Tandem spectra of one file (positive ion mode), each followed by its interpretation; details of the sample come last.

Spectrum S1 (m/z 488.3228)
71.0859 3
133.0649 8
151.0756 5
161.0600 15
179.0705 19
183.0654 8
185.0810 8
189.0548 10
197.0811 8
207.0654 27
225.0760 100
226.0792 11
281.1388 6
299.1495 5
C25H46NO8+; most likely C25H42O8 as [M+NH4]+. No structure assigned. This scan alone may not settle the call. Eluted at 359 s.
Peak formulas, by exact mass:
133.0649: C9H9O+
151.0756: C9H11O2+
161.0600: C10H9O2+
179.0705: C10H11O3+
183.0654: C9H11O4+
185.0810: C9H13O4+
189.0548: C11H9O3+
197.0811: C10H13O4+
207.0654: C11H11O4+
225.0760: C11H13O5+
299.1495: C15H23O6+ (loss of C10H23NO2)

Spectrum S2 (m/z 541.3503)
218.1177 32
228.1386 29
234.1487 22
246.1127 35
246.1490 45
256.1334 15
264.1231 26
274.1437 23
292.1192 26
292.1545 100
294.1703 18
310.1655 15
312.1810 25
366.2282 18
C28H49N2O8+; most likely C28H45NO8 as [M+NH4]+. No structure assigned. Eluted at 360 s.
Peak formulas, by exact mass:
218.1177: C13H16NO2+
228.1386: C15H18NO+
234.1487: C14H20NO2+
246.1127: C14H16NO3+
246.1490: C15H20NO2+
256.1334: C16H18NO2+
264.1231: C14H18NO4+
274.1437: C16H20NO3+
292.1192: C15H18NO5+
292.1545: C16H22NO4+
294.1703: C16H24NO4+
310.1655: C16H24NO5+
312.1810: C16H26NO5+
366.2282: C20H32NO5+ (loss of C8H17NO3)

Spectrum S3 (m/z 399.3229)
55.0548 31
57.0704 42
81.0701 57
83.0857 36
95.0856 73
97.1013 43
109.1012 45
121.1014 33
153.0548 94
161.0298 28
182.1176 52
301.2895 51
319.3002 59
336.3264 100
Small ions: 153.0548 C8H9O3+, 121.1014 C9H13+, 109.1012 C8H13+, 97.1013 C7H13+, 95.0856 C7H11+, 83.0857 C6H11+, 81.0701 C6H9+, 57.0704 C4H9+, 55.0548 C4H7+. Eluted at 361 s.

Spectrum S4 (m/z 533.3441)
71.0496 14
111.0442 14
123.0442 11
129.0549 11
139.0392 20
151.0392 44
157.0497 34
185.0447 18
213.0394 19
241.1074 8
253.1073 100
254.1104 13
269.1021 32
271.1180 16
Small ions: 157.0497 C7H9O4+, 139.0392 C7H7O3+, 129.0549 C6H9O3+, 123.0442 C7H7O2+, 111.0442 C6H7O2+, 71.0496 C4H7O+. Eluted at 361 s.

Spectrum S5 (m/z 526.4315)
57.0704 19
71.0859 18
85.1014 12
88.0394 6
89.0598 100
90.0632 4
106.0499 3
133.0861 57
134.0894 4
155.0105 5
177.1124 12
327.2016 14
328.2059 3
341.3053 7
[M+NH4]+ of C27H56O8; a weak lead is CCCCCCCCCCCCCOCCOCCOCCOCCOCCOCCOCCO or something close to it. Eluted at 362 s.
Peak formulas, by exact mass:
57.0704: C4H9+
71.0859: C5H11+
85.1014: C6H13+
327.2016: C14H31O8+ (loss of C13H29N)
Ranked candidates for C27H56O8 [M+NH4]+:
CCCCCCCCCCCCCOCCOCCOCCOCCOCCOCCOCCO: 0.68
CC(C)CCCCCCCCCCOCCOCCOCCOCCOCCOCCOCCO: 0.04
none of these: 0.28

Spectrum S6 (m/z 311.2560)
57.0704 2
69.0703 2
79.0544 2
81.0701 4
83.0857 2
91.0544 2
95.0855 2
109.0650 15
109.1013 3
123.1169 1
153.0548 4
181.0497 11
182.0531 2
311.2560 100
Composition C17H36NaO3+; not identified further. This ion alone may not settle the call. Eluted at 362 s.

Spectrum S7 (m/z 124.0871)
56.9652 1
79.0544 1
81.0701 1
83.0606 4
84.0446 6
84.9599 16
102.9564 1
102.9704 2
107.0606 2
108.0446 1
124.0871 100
Ion formula probably C6H10N3+. The call may need more than this one scan. Eluted at 363 s.

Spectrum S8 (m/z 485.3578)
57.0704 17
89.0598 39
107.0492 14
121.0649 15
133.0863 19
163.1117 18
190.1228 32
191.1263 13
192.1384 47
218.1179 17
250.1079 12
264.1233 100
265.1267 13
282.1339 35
Small ions: 163.1117 C11H15O+, 133.0863 C6H13O3+, 121.0649 C8H9O+, 107.0492 C7H7O+, 89.0598 C4H9O2+, 57.0704 C4H9+. Eluted at 364 s.

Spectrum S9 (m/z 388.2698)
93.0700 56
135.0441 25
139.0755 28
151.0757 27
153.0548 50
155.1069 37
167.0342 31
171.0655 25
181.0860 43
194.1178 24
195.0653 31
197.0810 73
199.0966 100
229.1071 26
Tentative formulas, best first: C20H38NO6+ (score 0.87, explains 96%). Assuming C20H38NO6+: assigned ions: 229.1071 C11H17O5+, 199.0966 C10H15O4+, 197.0810 C10H13O4+, 195.0653 C10H11O4+, 194.1178 C11H16NO2+, 181.0860 C10H13O3+, 171.0655 C8H11O4+, 167.0342 C8H7O4+, 155.1069 C9H15O2+, 153.0548 C8H9O3+, 151.0757 C9H11O2+, 139.0755 C8H11O2+, 135.0441 C8H7O2+, 93.0700 C7H9+. Eluted at 364 s.

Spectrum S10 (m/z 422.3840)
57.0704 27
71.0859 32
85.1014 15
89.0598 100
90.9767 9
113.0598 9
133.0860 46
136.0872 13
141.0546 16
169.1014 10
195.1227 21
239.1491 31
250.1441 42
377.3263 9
[M+NH4]+ of C23H48O5; a weak lead is 2-[2-[2-(2-pentadecoxyethoxy)ethoxy]ethoxy]ethanol, CCCCCCCCCCCCCCCOCCOCCOCCOCCO or something close to it. Likely class: Organooxygen compounds. Eluted at 366 s.
Peak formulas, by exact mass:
57.0704: C4H9+
71.0859: C5H11+
85.1014: C6H13+
113.0598: C6H9O2+
195.1227: C8H19O5+
377.3263: C21H45O5+ (loss of C2H7N)
Ranked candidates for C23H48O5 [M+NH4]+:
2-[2-[2-(2-pentadecoxyethoxy)ethoxy]ethoxy]ethanol, CCCCCCCCCCCCCCCOCCOCCOCCOCCO: 0.53
none of these: 0.47

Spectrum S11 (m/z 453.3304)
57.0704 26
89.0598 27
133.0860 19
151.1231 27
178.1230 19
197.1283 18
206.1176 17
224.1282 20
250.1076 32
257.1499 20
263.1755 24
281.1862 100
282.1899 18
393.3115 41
Small ions: 151.1231 C9H15N2+, 133.0860 C6H13O3+, 89.0598 C4H9O2+, 57.0704 C4H9+. Eluted at 366 s.

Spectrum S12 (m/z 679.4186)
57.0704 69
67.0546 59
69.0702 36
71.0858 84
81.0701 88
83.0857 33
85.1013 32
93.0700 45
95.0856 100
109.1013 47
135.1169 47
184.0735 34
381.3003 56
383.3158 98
Tentative formulas, best first: C34H64O11P+ (score 0.51, explains 100%); C39H60NaO8+ (score 0.15, explains 100%). The first would be C34H63O11P as [M+H]+. Assuming C34H64O11P+: fragments: 383.3158 C23H43O4+, 381.3003 C23H41O4+, 135.1169 C10H15+, 109.1013 C8H13+, 95.0856 C7H11+, 93.0700 C7H9+, 85.1013 C6H13+, 83.0857 C6H11+, 81.0701 C6H9+, 71.0858 C5H11+, 69.0702 C5H9+, 67.0546 C5H7+, 57.0704 C4H9+. Eluted at 367 s.

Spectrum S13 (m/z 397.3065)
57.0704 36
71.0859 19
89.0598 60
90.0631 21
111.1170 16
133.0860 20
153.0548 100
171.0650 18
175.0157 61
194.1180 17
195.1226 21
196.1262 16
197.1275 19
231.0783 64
Small ions: 153.0548 C8H9O3+, 133.0860 C6H13O3+, 111.1170 C8H15+, 89.0598 C4H9O2+, 71.0859 C5H11+, 57.0704 C4H9+. Eluted at 369 s.

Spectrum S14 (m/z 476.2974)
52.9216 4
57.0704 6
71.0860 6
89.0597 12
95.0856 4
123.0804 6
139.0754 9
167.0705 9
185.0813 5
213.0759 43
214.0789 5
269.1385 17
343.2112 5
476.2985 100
Ion formula probably C25H43NNaO6+. This scan alone may not settle the call. Eluted at 370 s.
Peak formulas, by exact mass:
57.0704: C4H9+
71.0860: C5H11+
95.0856: C7H11+
123.0804: C8H11O+
139.0754: C8H11O2+
167.0705: C9H11O3+
185.0813: C9H13O4+
213.0759: C10H13O5+
269.1385: C14H21O5+
343.2112: C18H31O6+ (loss of C7H12NNa)
476.2985: C25H43NNaO6+ precursor

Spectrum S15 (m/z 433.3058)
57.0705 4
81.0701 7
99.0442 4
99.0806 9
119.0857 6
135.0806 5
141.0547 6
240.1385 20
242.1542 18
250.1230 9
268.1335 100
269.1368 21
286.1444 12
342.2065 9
Ion formula probably C25H41N2O4+. The call may need more than this one scan. Much of the strong signal is not assigned to this ion. Eluted at 371 s.

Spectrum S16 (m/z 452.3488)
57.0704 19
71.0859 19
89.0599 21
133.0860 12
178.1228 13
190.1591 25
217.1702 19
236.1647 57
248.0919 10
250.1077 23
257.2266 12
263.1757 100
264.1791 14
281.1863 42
Small ions: 133.0860 C6H13O3+, 89.0599 C4H9O2+, 71.0859 C5H11+, 57.0704 C4H9+. Eluted at 371 s.

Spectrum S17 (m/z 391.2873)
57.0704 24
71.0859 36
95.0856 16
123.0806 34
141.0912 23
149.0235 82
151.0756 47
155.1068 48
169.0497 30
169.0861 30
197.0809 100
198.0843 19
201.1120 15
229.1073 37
Small ions: 169.0497 C8H9O4+, 155.1068 C9H15O2+, 151.0756 C9H11O2+, 141.0912 C8H13O2+, 123.0806 C8H11O+, 95.0856 C7H11+, 71.0859 C5H11+, 57.0704 C4H9+. Tentative formulas, best first: C21H43O4S+ (score 0.10, explains 83%). Eluted at 371 s.

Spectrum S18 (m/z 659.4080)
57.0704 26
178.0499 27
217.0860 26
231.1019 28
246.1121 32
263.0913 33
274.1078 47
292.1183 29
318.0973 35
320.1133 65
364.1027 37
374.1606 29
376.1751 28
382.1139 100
Small ions: 57.0704 C4H9+. Eluted at 372 s.

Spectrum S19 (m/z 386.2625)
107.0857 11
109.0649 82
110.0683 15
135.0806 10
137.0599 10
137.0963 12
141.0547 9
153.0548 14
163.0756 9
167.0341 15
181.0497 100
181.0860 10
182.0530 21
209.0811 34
Small ions: 153.0548 C8H9O3+, 141.0547 C7H9O3+, 137.0963 C9H13O+, 137.0599 C8H9O2+, 135.0806 C9H11O+, 109.0649 C7H9O+, 107.0857 C8H11+. Eluted at 373 s.

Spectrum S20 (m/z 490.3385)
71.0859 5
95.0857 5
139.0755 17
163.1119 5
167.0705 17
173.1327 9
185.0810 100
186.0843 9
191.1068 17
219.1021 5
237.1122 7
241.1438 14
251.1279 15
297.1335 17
C25H48NO8+; most likely C25H44O8 as [M+NH4]+. No structure assigned. Eluted at 375 s.
Peak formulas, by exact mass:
71.0859: C5H11+
95.0857: C7H11+
139.0755: C8H11O2+
163.1119: C11H15O+
167.0705: C9H11O3+
173.1327: C13H17+
185.0810: C9H13O4+
191.1068: C12H15O2+
219.1021: C13H15O3+
237.1122: C13H17O4+
241.1438: C13H21O4+
251.1279: C14H19O4+

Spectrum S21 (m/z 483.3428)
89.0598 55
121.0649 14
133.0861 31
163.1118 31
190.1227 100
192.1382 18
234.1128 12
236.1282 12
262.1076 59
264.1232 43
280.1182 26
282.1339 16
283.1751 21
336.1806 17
Small ions: 163.1118 C11H15O+, 133.0861 C6H13O3+, 121.0649 C8H9O+, 89.0598 C4H9O2+. Tentative formulas, best first: C26H47N2O6+ (score 0.39, explains 78%). Eluted at 375 s.

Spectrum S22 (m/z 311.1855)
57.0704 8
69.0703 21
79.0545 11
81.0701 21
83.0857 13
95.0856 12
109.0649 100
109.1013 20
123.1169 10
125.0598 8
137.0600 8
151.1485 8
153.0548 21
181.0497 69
C17H27O5+; most likely C17H26O5 as [M+H]+. No structure assigned. Eluted at 376 s.
Peak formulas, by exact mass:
57.0704: C4H9+
69.0703: C5H9+
79.0545: C6H7+
81.0701: C6H9+
83.0857: C6H11+
95.0856: C7H11+
109.0649: C7H9O+
109.1013: C8H13+
123.1169: C9H15+ (loss of C8H12O5)
125.0598: C7H9O2+ (loss of C10H18O3)
137.0600: C8H9O2+ (loss of C9H18O3)
151.1485: C11H19+ (loss of C6H8O5)
153.0548: C8H9O3+ (loss of C9H18O2)
181.0497: C9H9O4+ (loss of C8H18O)
Ranked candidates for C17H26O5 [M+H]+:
CC(C)COC(=O)C1=C(C(=O)OCC(C)C)C2(C)CCC1O2: 0.10
dibutyl 3-oxatricyclo[3.2.1.02,4]octane-6,7-dicarboxylate, CCCCOC(=O)C1C2CC(C3OC23)C1C(=O)OCCCC: 0.05
none of these: 0.85

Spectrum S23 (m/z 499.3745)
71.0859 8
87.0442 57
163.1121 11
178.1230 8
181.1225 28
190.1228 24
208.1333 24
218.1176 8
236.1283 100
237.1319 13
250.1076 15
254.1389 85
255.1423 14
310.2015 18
Tentative formulas, best first: C27H51N2O6+ (score 0.67, explains 88%). Assuming C27H51N2O6+: main product ions: 310.2015 C17H28NO4+, 254.1389 C13H20NO4+, 250.1076 C13H16NO4+, 236.1283 C13H18NO3+, 218.1176 C13H16NO2+, 208.1333 C12H18NO2+, 190.1228 C12H16NO+, 181.1225 C11H17O2+, 178.1230 C11H16NO+, 163.1121 C11H15O+, 87.0442 C4H7O2+, 71.0859 C5H11+. Eluted at 377 s.

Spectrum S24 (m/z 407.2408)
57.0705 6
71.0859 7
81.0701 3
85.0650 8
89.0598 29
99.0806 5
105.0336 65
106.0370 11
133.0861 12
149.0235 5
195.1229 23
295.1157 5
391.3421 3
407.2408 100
Ion formula probably C21H36NaO6+. This ion alone may not settle the call. Eluted at 377 s.
Peak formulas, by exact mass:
57.0705: C4H9+
71.0859: C5H11+
81.0701: C6H9+
85.0650: C5H9O+
99.0806: C6H11O+
105.0336: C7H5O+
149.0235: C8H5O3+
195.1229: C8H19O5+
295.1157: C13H20NaO6+ (loss of C8H16)
407.2408: C21H36NaO6+ precursor

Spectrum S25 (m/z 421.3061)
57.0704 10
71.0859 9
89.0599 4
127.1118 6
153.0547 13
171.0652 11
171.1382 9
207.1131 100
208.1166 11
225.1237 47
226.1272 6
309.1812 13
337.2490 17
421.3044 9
Tentative formulas, best first: C24H41N2O4+ (score 0.75, explains 83%). The first would be C24H40N2O4 as [M+H]+. Assuming C24H41N2O4+: fragments: 337.2490 C19H33N2O3+, 309.1812 C16H25N2O4+, 225.1237 C11H17N2O3+, 207.1131 C11H15N2O2+, 171.1382 C10H19O2+, 171.0652 C8H11O4+, 153.0547 C8H9O3+, 127.1118 C8H15O+, 71.0859 C5H11+, 57.0704 C4H9+. Eluted at 377 s.

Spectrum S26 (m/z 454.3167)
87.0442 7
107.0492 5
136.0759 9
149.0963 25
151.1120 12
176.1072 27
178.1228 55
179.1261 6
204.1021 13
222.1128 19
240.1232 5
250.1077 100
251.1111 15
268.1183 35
Ion formula probably C25H44NO6+. This ion alone may not settle the call. Eluted at 378 s.
Peak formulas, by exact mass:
87.0442: C4H7O2+
107.0492: C7H7O+
136.0759: C8H10NO+
149.0963: C10H13O+
151.1120: C10H15O+
176.1072: C11H14NO+
178.1228: C11H16NO+
204.1021: C12H14NO2+
222.1128: C12H16NO3+
240.1232: C12H18NO4+
268.1183: C13H18NO5+ (loss of C12H26O)

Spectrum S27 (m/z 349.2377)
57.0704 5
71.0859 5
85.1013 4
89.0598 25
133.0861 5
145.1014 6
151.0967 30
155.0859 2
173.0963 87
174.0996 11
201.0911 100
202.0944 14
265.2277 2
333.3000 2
C21H33O4+; most likely C21H32O4 as [M+H]+. No structure assigned. Eluted at 378 s.
Peak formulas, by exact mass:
57.0704: C4H9+
71.0859: C5H11+
145.1014: C11H13+
151.0967: C6H15O4+ (loss of C15H18)
173.0963: C12H13O+ (loss of C9H20O3)

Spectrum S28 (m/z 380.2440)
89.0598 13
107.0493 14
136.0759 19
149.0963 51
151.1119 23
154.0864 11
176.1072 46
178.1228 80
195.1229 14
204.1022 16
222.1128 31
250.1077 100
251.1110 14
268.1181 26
C21H34NO5+; most likely C21H33NO5 as [M+H]+. No structure assigned. Eluted at 378 s.
Peak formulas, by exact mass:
107.0493: C7H7O+
136.0759: C8H10NO+
149.0963: C10H13O+
151.1119: C10H15O+
154.0864: C8H12NO2+
176.1072: C11H14NO+
178.1228: C11H16NO+
195.1229: C8H19O5+ (loss of C13H15N)
204.1022: C12H14NO2+ (loss of C9H20O3)
222.1128: C12H16NO3+ (loss of C9H18O2)
250.1077: C13H16NO4+ (loss of C8H18O)
268.1181: C13H18NO5+ (loss of C8H16)

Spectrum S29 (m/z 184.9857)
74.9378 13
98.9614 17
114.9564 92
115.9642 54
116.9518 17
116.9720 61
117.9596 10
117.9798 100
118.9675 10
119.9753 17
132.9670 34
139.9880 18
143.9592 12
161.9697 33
Reads as inorganic or metal-containing ion. Eluted at 379 s.

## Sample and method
Species: Mus musculus
Acquired on: Q Exactive
Method: C18 positive mode DDA Q Exactive
Dataset: Maternal Infant Mouse Antibiotics
Repository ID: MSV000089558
